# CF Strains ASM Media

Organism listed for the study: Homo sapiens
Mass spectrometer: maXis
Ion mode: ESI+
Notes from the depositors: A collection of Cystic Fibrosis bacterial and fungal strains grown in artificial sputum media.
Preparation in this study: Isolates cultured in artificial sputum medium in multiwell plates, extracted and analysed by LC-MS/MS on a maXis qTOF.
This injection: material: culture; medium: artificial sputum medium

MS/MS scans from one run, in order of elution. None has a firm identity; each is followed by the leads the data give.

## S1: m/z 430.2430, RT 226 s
+++, >33%	115.0394 [C5H7O3+] 123.1157 [C9H15+] 216.1228 [C10H18NO4+]
++, 8-33%	81.0675 84.0822 [C5H10N+] 99.0433 [C5H7O2+] 100.0468 102.0879 113.0709 116.0409 124.1235 129.1022 133.0851 [C6H13O3+] 134.0040 147.0529 153.1214 157.1022 [C12H13+] 159.0633 172.0081 [C2H6NO8+] 176.0938 209.0843 217.1236 217.2245 223.0048 225.0727 242.1329 294.1586 304.0490 306.1183 [C12H20NO8+] 311.1856 [C17H27O5+] 390.9669 430.2492
+, <8%	136.0506 161.0661 199.1115 [C14H15O+] 217.2568
Interpretation: Best ion formula, uncertain: C21H36NO8+.

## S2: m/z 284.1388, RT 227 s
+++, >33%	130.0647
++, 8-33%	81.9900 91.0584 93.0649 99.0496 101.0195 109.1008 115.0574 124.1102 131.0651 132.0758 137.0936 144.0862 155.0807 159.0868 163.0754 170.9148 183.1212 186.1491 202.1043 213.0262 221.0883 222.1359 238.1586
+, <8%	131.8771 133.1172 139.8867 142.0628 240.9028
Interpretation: [M+H]+ of C16H17N3O2; a weak lead is cyclo(L-Trp-L-Pro), O=C1NC(Cc2c[nH]c3ccccc23)C(=O)N2CCCC12 or something close to it. Much of the strong signal is not assigned to this ion.

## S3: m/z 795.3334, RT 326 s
+++, >33%	409.1620 410.1676
++, 8-33%	106.0679 111.0969 289.1109 [C9H21O10+] 353.2288 411.1668 566.1938 644.8715
+, <8%	80.9440 159.9002 189.1171 290.9593 [C6H4NaO12+] 321.0175 345.8555 389.1806 408.2515 409.0190 412.1789 433.9098 475.0865 491.2484 498.3851 545.9865 585.1707 596.8508 597.0402 606.9996 621.0276 629.0786 648.8098 656.9619 683.1307 724.7863 734.3757 757.3881
Interpretation: Best ion formula, uncertain: C44H52NaO12+. Another ion of the same compound would help confirm this.
